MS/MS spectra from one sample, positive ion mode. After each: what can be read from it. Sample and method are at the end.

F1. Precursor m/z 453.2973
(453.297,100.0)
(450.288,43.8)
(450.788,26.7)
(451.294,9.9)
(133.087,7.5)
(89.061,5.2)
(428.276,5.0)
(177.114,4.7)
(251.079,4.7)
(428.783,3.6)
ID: Tentative composition C27H42NaO4+. Another ion of the same compound would help confirm this. tR 7.2 min.

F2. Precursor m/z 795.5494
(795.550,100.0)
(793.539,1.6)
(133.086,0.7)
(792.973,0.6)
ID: Tentative composition C39H80NaO14+. Another ion of the same compound would help confirm this. tR 7.2 min.

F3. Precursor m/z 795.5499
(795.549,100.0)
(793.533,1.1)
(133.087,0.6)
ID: Tentative composition C39H80NaO14+. Another ion of the same compound would help confirm this. tR 7.3 min.

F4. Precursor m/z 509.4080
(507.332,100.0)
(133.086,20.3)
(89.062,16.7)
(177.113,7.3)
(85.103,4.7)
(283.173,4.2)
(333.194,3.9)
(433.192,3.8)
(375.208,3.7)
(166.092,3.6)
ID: The ion is C27H57O8+. This scan alone may not settle the call. Some main peaks are unassigned, so the spectrum may be mixed. tR 7.3 min.

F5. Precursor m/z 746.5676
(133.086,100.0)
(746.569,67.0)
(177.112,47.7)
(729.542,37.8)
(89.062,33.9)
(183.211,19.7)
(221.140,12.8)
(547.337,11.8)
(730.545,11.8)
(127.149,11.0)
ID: Ion C37H80NO13+, likely [M+NH4]+ of C37H76O13; structure open. Class: Organooxygen compounds. This scan alone may not settle the call. tR 7.3 min.
Annotated peaks: 746.569: precursor | 729.542: C37H77O13+ | 547.337: C24H51O13+ | 221.140: C10H21O5+ | 183.211: C13H27+ | 177.112: C8H17O4+ | 133.086: C6H13O3+ | 127.149: C9H19+
Possible structures for C37H76O13 [M+NH4]+ (probability): 32% CCCCCCCCCCCCCOCCOCCOCCOCCOCCOCCOCCOCCOCCOCCOCCOCCO | 68% not listed

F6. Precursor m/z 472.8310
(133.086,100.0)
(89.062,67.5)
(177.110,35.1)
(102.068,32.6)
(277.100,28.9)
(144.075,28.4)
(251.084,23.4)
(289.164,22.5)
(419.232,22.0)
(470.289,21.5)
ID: Low-mass fragments fit 144.075 C5H10N3O2+, 89.062 C4H9O2+. Often a marker: 89.062 (polyethylene glycol unit); isomers are possible. No confident formula. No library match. tR 7.3 min.

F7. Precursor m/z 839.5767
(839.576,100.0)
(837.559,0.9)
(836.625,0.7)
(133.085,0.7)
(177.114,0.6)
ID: Tentative composition C41H84NaO15+. This scan alone may not settle the call. tR 7.3 min.

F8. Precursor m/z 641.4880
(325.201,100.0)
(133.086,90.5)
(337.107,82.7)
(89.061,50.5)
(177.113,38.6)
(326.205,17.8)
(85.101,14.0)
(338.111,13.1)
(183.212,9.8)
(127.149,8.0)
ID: Ion C33H69O11+, likely [M+H]+ of C33H68O11; structure open. Class: Organooxygen compounds. This scan alone may not settle the call. tR 7.4 min.
Annotated peaks: 325.201: C18H29O5+ | 183.212: C13H27+ | 177.113: C8H17O4+ | 133.086: C6H13O3+ | 127.149: C9H19+ | 89.061: C4H9O2+ | 85.101: C6H13+
Possible structures for C33H68O11 [M+H]+ (probability): 27% C13-Alcohol-10-ethoxylate, CCCCCCCCCCCCCOCCOCCOCCOCCOCCOCCOCCOCCOCCOCCO | 73% not listed

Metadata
Species: Homo sapiens
Mass spectrometer: maXis
Preparation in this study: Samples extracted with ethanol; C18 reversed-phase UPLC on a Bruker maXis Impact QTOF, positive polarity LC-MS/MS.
Material: skin swab
Clinical group: healthy late preterm infant
Method: C18 RP-UPLC maXis Impact positive mode
Tags: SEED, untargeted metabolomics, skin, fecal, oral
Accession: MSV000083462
